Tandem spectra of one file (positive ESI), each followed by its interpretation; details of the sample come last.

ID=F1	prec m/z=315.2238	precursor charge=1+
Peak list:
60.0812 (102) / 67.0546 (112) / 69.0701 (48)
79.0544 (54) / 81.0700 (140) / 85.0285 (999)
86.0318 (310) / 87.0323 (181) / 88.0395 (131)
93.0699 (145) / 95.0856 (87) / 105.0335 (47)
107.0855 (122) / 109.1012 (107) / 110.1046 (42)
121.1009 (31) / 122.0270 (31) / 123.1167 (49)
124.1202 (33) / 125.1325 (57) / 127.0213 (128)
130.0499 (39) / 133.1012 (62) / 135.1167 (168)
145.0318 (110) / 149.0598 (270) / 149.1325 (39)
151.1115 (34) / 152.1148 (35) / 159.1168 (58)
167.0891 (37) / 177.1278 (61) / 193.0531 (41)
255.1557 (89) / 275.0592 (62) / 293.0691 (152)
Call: Small ions: 109.1012 C8H13+, 107.0855 C8H11+, 95.0856 C7H11+, 93.0699 C7H9+, 88.0395 C3H6NO2+, 85.0285 C4H5O2+, 81.0700 C6H9+, 79.0544 C6H7+, 67.0546 C5H7+, 60.0812 C3H10N+. Eluted at 235 s.

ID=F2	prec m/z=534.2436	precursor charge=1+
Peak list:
83.0605 (45) "C4H7N2+" / 95.0604 (81) "C5H7N2+" / 96.0682 (206)
97.0285 (84) "C5H5O2+" / 97.0760 (999) "C5H9N2+" / 109.0760 (448) "C6H9N2+"
119.0856 (40) "C9H11+" / 123.0794 (39) / 124.0869 (532) "C6H10N3+"
125.0709 (78) "C6H9N2O+" / 126.1027 (44) "C6H12N3+" / 136.0871 (66) "C7H10N3+"
138.1027 (46) "C7H12N3+" / 150.1025 (218) "C8H12N3+" / 153.0660 (131) "C7H9N2O2+"
161.1325 (651) "C12H17+" / 162.1360 (36) / 168.1129 (52) "C8H14N3O+"
170.0924 (68) "C7H12N3O2+" / 174.1029 (44) "C10H12N3+" / 194.0924 (545) "C9H12N3O2+"
202.0971 (37) / 204.1133 (227) "C11H14N3O+" / 220.1079 (51) "C11H14N3O2+"
222.1238 (99) "C11H16N3O2+" / 236.1027 (51) "C11H14N3O3+" / 248.1029 (116) "C12H14N3O3+"
266.1134 (185) "C12H16N3O4+" / 284.1240 (63) "C12H18N3O5+" / 292.0921 (101) "C13H14N3O5+"
310.1023 (34) / 346.1247 (41) "C13H20N3O8+" / 472.2452 (131) "C25H34N3O6+"
490.2545 (42) "C25H36N3O7+" / 516.2326 (93) "C26H34N3O8+" / 534.2444 (698) "C26H36N3O9+ (precursor)"
Call: Tentative composition C26H36N3O9+. Eluted at 242 s.

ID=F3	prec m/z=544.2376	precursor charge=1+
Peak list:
61.0400 (85) / 85.0284 (232) "C4H5O2+" / 95.0127 (51) "C5H3O2+"
96.0444 (63) / 97.0283 (242) "C5H5O2+" / 105.0699 (59) "C8H9+"
112.0390 (55) / 114.0664 (63) / 127.0387 (104) "C6H7O3+"
131.0852 (94) "C10H11+" / 140.0341 (70) / 141.0181 (999) "C6H5O4+"
144.0655 (223) / 145.0496 (58) "C6H9O4+" / 145.1011 (60) "C11H13+"
157.1013 (63) "C12H13+" / 158.0448 (194) "C6H8NO4+" / 159.0286 (298) "C6H7O5+"
159.1171 (57) "C12H15+" / 161.1323 (770) "C12H17+" / 162.0760 (511) "C6H12NO4+"
170.0445 (49) "C7H8NO4+" / 176.0554 (106) "C6H10NO5+" / 180.0865 (326) "C6H14NO5+"
182.0448 (153) "C8H8NO4+" / 200.0549 (60) "C8H10NO5+" / 215.1785 (72) "C16H23+"
253.1950 (169) "C19H25+" / 254.1980 (56) / 271.2051 (204) "C19H27O+"
272.2080 (80) / 289.2139 (140) / 290.2189 (60)
297.2212 (93) "C21H29O+" / 315.2310 (97) "C21H31O2+" / 447.3466 (58)
Call: Tentative composition C25H38NO12+. Eluted at 251 s.

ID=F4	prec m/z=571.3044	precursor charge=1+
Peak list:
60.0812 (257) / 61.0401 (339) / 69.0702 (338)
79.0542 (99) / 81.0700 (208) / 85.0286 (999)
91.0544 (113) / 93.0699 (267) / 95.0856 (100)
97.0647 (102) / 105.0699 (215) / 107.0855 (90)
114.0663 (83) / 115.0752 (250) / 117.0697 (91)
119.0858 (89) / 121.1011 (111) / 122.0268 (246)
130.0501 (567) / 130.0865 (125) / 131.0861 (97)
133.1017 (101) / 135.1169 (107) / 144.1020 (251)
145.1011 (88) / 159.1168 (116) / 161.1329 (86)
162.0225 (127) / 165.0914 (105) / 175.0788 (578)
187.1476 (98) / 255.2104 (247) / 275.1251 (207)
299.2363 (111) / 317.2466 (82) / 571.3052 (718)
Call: Tentative formulas, best first: C28H47N2O8S+, score 0.14. Small ions: 165.0914 C10H13O2+, 161.1329 C12H17+, 159.1168 C12H15+, 145.1011 C11H13+, 144.1020 C7H14NO2+, 135.1169 C10H15+, 133.1017 C10H13+, 131.0861 C10H11+, 130.0865 C6H12NO2+, 130.0501 C5H8NO3+, 121.1011 C9H13+, 119.0858 C9H11+, 117.0697 C9H9+, 115.0752 C6H11O2+, 114.0663 C4H8N3O+, 107.0855 C8H11+, 105.0699 C8H9+, 97.0647 C6H9O+, 95.0856 C7H11+, 93.0699 C7H9+, 91.0544 C7H7+, 85.0286 C4H5O2+, 81.0700 C6H9+, 79.0542 C6H7+, 69.0702 C5H9+, 60.0812 C3H10N+. Eluted at 233 s.

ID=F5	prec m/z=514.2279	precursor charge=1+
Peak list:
60.0812 (115) "C3H10N+" / 61.0401 (32) / 67.0546 (36)
79.0544 (52) "C6H7+" / 81.0700 (62) "C6H9+" / 84.0810 (46) "C5H10N+"
85.0284 (634) "C4H5O2+" / 86.0316 (60) / 91.0540 (66) "C7H7+"
93.0696 (59) "C7H9+" / 95.0856 (56) "C7H11+" / 105.0699 (87) "C8H9+"
107.0855 (42) "C8H11+" / 114.0662 (36) / 117.0698 (41) "C9H9+"
119.0854 (94) "C9H11+" / 121.1011 (37) / 122.0271 (60)
130.0862 (131) "C6H12NO2+" / 132.0655 (67) "C5H10NO3+" / 133.1014 (42) "C10H13+"
141.0179 (60) "C6H5O4+" / 144.1019 (114) "C7H14NO2+" / 145.1019 (32)
147.1166 (92) "C11H15+" / 159.1170 (33) / 161.1324 (999) "C12H17+"
162.1355 (55) / 163.0752 (50) "C10H11O2+" / 291.1588 (39)
310.1647 (36) / 319.1897 (53) "C19H27O4+" / 365.1591 (138) "C19H25O7+"
447.3469 (36)
Call: Tentative composition C24H36NO11+. Eluted at 250 s.

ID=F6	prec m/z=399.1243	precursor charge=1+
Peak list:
60.0812 (62) "C3H10N+" / 61.0401 (999) / 81.0700 (36)
85.0285 (530) "C4H5O2+" / 95.0854 (46) "C7H11+" / 97.0284 (147) "C5H5O2+"
109.1012 (42) "C8H13+" / 121.1012 (35) / 127.0389 (173) "C6H7O3+"
141.0182 (272) "C6H5O4+" / 145.0495 (209) "C6H9O4+" / 159.0289 (58) "C6H7O5+"
159.1169 (45) "C12H15+" / 163.0601 (45) "C6H11O5+"
Call: Likely formula C13H22N2O12 ([M+H]+, ion C13H23N2O12+). Class: Organooxygen compounds. Eluted at 244 s.

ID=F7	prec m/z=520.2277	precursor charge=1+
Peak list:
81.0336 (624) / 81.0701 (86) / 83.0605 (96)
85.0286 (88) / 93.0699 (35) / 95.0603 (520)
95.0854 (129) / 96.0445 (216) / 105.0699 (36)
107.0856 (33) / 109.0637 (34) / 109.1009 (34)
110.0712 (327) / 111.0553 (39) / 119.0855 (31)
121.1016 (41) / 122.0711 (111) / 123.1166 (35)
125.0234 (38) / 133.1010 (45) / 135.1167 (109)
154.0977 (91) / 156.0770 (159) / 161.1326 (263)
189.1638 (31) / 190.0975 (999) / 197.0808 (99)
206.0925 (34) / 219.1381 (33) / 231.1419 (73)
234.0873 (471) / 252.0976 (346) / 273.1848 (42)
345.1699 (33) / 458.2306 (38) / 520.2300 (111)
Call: Tentative formulas, best first: C25H34N3O9+, score 0.29. Small ions: 161.1326 C12H17+, 135.1167 C10H15+, 122.0711 C6H8N3+, 110.0712 C5H8N3+, 96.0445 C5H6NO+, 95.0854 C7H11+, 95.0603 C5H7N2+, 85.0286 C4H5O2+, 83.0605 C4H7N2+, 81.0701 C6H9+, 81.0336 C5H5O+. Eluted at 244 s.

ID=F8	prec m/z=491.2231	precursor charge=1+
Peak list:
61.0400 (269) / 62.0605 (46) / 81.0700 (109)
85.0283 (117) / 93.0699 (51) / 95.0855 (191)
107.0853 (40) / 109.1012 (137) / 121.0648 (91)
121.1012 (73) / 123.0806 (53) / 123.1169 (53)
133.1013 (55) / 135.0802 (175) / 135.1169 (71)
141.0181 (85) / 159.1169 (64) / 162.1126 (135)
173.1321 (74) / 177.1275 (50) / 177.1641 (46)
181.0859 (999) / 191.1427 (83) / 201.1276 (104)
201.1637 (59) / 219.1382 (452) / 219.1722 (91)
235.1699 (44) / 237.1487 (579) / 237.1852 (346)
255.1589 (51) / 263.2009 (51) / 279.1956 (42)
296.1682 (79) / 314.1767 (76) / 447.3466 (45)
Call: Tentative formulas, best first: C21H35N2O11+, score 0.59. If C21H35N2O11+: main product ions: 279.1956 C17H27O3+, 263.2009 C17H27O2+, 255.1589 C14H23O4+, 237.1852 C15H25O2+, 237.1487 C14H21O3+, 235.1699 C15H23O2+, 219.1382 C14H19O2+, 201.1637 C15H21+, 201.1276 C14H17O+, 191.1427 C13H19O+, 181.0859 C10H13O3+, 177.1641 C13H21+, 177.1275 C12H17O+, 173.1321 C13H17+, 162.1126 C7H16NO3+, 159.1169 C12H15+, 141.0181 C6H5O4+, 135.1169 C10H15+, 135.0802 C9H11O+, 133.1013 C10H13+, 123.1169 C9H15+, 123.0806 C8H11O+, 121.1012 C9H13+, 121.0648 C8H9O+, 109.1012 C8H13+, 107.0853 C8H11+, 95.0855 C7H11+, 93.0699 C7H9+, 85.0283 C4H5O2+, 81.0700 C6H9+, 62.0605 C2H8NO+. Eluted at 239 s.

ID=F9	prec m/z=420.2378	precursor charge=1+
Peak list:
60.0812 (110) "C3H10N+" / 67.0545 (34) / 79.0543 (80) "C6H7+"
81.0699 (43) "C6H9+" / 85.0284 (999) "C4H5O2+" / 91.0541 (106) "C7H7+"
93.0699 (67) "C7H9+" / 95.0490 (38) / 105.0698 (71) "C8H9+"
107.0490 (94) "C7H7O+" / 117.0698 (318) "C9H9+" / 119.0854 (89) "C9H11+"
129.0698 (63) "C10H9+" / 131.0855 (114) "C10H11+" / 133.0647 (68) "C9H9O+"
143.0854 (33) / 144.1017 (72) "C7H14NO2+" / 145.0647 (190) "C10H9O+"
145.1012 (45) "C11H13+" / 147.0802 (65) "C10H11O+" / 159.0802 (39)
159.0918 (133) / 163.0752 (49) "C10H11O2+" / 171.1168 (51) "C13H15+"
185.1322 (37) / 195.1166 (46) "C15H15+" / 213.1277 (40)
215.0815 (85) / 223.1114 (43) "C16H15O+" / 241.1223 (38)
291.1726 (30) / 420.2378 (695) "C23H34NO6+ (precursor)"
Call: A weak lead: CAR 16:6;O2, C23H33NO6, [M+H]+. Eluted at 247 s.

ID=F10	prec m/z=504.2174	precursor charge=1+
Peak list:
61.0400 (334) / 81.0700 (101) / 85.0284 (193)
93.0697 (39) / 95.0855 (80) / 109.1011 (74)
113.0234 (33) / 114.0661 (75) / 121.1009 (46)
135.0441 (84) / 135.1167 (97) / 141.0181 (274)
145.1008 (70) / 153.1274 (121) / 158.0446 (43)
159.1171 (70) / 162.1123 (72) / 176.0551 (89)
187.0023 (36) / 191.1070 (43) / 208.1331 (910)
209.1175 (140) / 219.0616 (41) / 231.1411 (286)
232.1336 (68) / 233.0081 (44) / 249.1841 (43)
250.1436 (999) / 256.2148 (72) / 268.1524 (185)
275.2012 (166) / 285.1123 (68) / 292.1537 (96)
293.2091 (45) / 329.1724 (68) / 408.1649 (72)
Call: Small ions: 162.1123 C7H16NO3+, 159.1171 C12H15+, 153.1274 C10H17O+, 145.1008 C11H13+, 135.1167 C10H15+, 114.0661 C4H8N3O+, 109.1011 C8H13+, 95.0855 C7H11+, 85.0284 C4H5O2+, 81.0700 C6H9+. Eluted at 245 s.

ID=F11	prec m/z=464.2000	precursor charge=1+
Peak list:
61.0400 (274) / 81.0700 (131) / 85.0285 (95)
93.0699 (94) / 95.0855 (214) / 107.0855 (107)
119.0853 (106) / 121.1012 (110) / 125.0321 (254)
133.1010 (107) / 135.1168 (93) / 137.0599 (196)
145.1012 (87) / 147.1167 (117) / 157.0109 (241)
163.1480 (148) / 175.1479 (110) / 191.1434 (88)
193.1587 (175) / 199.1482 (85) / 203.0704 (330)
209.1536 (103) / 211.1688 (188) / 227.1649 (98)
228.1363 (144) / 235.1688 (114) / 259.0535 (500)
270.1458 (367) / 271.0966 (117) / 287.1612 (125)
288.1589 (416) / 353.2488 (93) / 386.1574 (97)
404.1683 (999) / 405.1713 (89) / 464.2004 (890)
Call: Small ions: 163.1480 C12H19+, 147.1167 C11H15+, 145.1012 C11H13+, 137.0599 C8H9O2+, 135.1168 C10H15+, 133.1010 C10H13+, 121.1012 C9H13+, 119.0853 C9H11+, 107.0855 C8H11+, 95.0855 C7H11+, 93.0699 C7H9+, 85.0285 C4H5O2+, 81.0700 C6H9+. Eluted at 234 s.

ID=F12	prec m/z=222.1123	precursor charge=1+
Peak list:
61.0401 (79) / 67.0547 (69) "C5H7+" / 79.0545 (104) "C6H7+"
81.0700 (161) "C6H9+" / 91.0542 (361) "C7H7+" / 93.0699 (161) "C7H9+"
95.0855 (141) "C7H11+" / 105.0337 (65) "C7H5O+" / 105.0698 (127) "C8H9+"
107.0854 (155) "C8H11+" / 109.1012 (87) "C8H13+" / 116.9972 (73)
119.0856 (303) "C9H11+" / 121.1010 (133) "C9H13+" / 131.0859 (64) "C10H11+"
133.1012 (114) "C10H13+" / 135.0074 (94) / 135.0803 (68) "C9H11O+"
138.0552 (67) "C7H8NO2+" / 145.1014 (71) "C11H13+" / 147.0804 (999) "C10H11O+"
159.1169 (111) / 161.1327 (312) / 162.1362 (61)
163.0028 (110) / 163.0754 (119) "C10H11O2+" / 163.1480 (147)
180.1020 (319) "C10H14NO2+" / 181.0721 (228) / 181.1222 (130)
185.1329 (57) / 187.1489 (88) / 194.0928 (62)
203.1435 (87) / 205.1587 (67) / 222.1133 (56) "C12H16NO3+ (precursor)"
Call: Likely formula C12H15NO3 ([M+H]+, ion C12H16NO3+). Class: Carboxylic acids and derivatives. Eluted at 236 s.

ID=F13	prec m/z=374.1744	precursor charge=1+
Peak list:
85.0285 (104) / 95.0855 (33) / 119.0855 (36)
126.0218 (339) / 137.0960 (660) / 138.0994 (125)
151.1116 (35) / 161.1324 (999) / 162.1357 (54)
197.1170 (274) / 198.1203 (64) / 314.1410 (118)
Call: Tentative formulas, best first: C16H28N3O5S+, score 0.41. Small ions: 161.1324 C12H17+, 137.0960 C9H13O+, 85.0285 C4H5O2+. Eluted at 251 s.

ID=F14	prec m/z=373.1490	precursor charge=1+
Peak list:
60.0813 (48) / 61.0400 (32) / 81.0699 (74) "C6H9+"
83.0856 (34) / 84.0807 (61) / 85.0284 (182) "C4H5O2+"
85.0649 (43) "C5H9O+" / 95.0854 (85) "C7H11+" / 109.1011 (73) "C8H13+"
130.0859 (42) / 133.1010 (32) / 137.0960 (999) "C9H13O+"
138.0994 (50) / 151.1117 (37) / 161.1327 (58) "C12H17+"
165.1637 (79) "C12H21+" / 179.1068 (36) / 197.1170 (506) "C11H17O3+"
202.0833 (31) / 229.1791 (44) / 312.2721 (41)
355.2634 (64)
Call: Tentative composition C17H25O9+. This ion alone may not settle the call. Eluted at 252 s.

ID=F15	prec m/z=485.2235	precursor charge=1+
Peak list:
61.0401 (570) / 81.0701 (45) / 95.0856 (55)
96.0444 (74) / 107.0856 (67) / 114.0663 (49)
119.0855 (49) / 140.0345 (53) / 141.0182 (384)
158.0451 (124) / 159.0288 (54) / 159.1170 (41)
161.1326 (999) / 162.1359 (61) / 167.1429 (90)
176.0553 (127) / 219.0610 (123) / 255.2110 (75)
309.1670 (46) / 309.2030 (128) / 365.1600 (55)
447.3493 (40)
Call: Tentative formulas, best first: C21H33N4O9+, score 0.12. Small ions: 167.1429 C11H19O+, 161.1326 C12H17+, 159.0288 C6H7O5+, 140.0345 C6H6NO3+, 107.0856 C8H11+, 96.0444 C5H6NO+, 95.0856 C7H11+. Eluted at 237 s.

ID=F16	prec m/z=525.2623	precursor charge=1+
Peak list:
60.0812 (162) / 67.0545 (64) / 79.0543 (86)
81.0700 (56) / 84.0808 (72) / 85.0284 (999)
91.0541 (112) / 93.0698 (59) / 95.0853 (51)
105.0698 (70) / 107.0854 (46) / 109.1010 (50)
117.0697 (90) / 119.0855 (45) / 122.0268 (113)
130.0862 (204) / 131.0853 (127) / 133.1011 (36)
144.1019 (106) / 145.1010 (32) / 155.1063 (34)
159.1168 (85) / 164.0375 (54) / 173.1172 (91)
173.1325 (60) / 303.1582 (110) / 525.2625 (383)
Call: Tentative formulas, best first: C26H41N2O7S+, score 0.50. If C26H41N2O7S+: peaks explained: 303.1582 C18H23O4+, 173.1325 C13H17+, 173.1172 C9H17O3+, 164.0375 C5H10NO3S+, 159.1168 C12H15+, 144.1019 C7H14NO2+, 131.0853 C10H11+, 130.0862 C6H12NO2+, 122.0268 C3H8NO2S+, 119.0855 C9H11+, 117.0697 C9H9+, 109.1010 C8H13+, 107.0854 C8H11+, 105.0698 C8H9+, 95.0853 C7H11+, 93.0698 C7H9+, 91.0541 C7H7+, 85.0284 C4H5O2+, 84.0808 C5H10N+, 81.0700 C6H9+, 79.0543 C6H7+, 67.0545 C5H7+, 60.0812 C3H10N+. Eluted at 252 s.

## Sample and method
Sample origin: Homo sapiens
Mass spectrometer: Q Exactive
Study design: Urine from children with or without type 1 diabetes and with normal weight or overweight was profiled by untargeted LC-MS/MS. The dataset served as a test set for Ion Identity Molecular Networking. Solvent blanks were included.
Method: C18 RP-UHPLC, positive mode, Q Exactive
Material: urine
Data set: IIN - Seed Urine Data
